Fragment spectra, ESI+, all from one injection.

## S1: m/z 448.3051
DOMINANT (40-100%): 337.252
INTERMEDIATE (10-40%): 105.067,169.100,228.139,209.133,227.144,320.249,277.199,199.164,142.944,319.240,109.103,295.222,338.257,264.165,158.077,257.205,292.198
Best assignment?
Tentatively glycocholic acid, CC(CCC(=O)NCC(=O)O)C1CCC2C3C(O)CC4CC(O)CCC4(C)C3CC(O)C12C or a related isomer (C26H43NO6, [M+H-H2O]+). (p = 0.58). Observed at 4.7 min.
Assigned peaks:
- m/z 337.252 C24H33O+ loss of C2H9NO4
- m/z 319.240 C24H31+ loss of C2H11NO5
- m/z 277.199 C14H29O5+ loss of C12H13N
- m/z 228.139 C15H18NO+
- m/z 227.144 C16H19O+
- m/z 209.133 C16H17+
- m/z 169.100 C13H13+

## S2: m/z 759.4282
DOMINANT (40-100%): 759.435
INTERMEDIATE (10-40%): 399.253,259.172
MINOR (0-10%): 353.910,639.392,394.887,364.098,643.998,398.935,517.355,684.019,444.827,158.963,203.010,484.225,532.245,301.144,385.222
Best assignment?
Tentative composition C40H64NaO12+. (p = 0.82). Observed at 6.9 min.
Assigned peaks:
- m/z 759.435 C40H64NaO12+ (precursor)
- m/z 517.355 C31H49O6+
- m/z 301.144 C18H21O4+

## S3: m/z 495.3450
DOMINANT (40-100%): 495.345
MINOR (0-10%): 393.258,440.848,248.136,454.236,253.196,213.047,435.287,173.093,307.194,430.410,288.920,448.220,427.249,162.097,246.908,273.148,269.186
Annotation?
Tentative composition C30H48NaO4+. This ion alone may not settle the call. Observed at 7.1 min.

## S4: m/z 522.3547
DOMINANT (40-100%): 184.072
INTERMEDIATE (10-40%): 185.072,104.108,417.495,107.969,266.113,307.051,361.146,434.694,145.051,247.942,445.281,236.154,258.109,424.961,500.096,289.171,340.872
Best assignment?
Tentative composition C26H53NO7P+. Some main peaks are unassigned, so the spectrum may be mixed. Observed at 6.4 min.

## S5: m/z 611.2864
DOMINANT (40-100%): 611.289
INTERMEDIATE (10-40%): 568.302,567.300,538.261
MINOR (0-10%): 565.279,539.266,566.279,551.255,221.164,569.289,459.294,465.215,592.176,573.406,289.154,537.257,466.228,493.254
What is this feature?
Tentative composition C35H39N4O6+. (p = 0.58). Observed at 6.5 min.
Assigned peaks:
- m/z 611.289 C35H39N4O6+ (precursor)
- m/z 567.300 C34H39N4O4+ loss of CO2
- m/z 565.279 C34H37N4O4+ loss of CH2O2
- m/z 551.255 C34H35N2O5+ loss of CH4N2O
- m/z 539.266 C32H35N4O4+ loss of C3H4O2
- m/z 538.261 C34H36NO5+ loss of CH3N3O
- m/z 289.154 C16H21N2O3+
- m/z 221.164 C13H21N2O+

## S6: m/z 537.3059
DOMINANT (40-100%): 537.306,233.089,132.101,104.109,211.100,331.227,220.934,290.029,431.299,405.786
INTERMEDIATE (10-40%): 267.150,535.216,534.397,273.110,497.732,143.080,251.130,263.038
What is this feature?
Tentative composition C24H52NaO7P2+. This ion alone may not settle the call. Observed at 6.2 min.

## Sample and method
Source given for the study: Scleractinia
Instrument: maXis
Preparation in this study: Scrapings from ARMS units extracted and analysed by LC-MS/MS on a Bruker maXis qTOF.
Sample: setting: coral reef with pH gradient, Papua New Guinea; material: ARMS unit scrapings; method: maXis qTOF LC-MS
Study: Papua New Guinea pH gradient ARMS
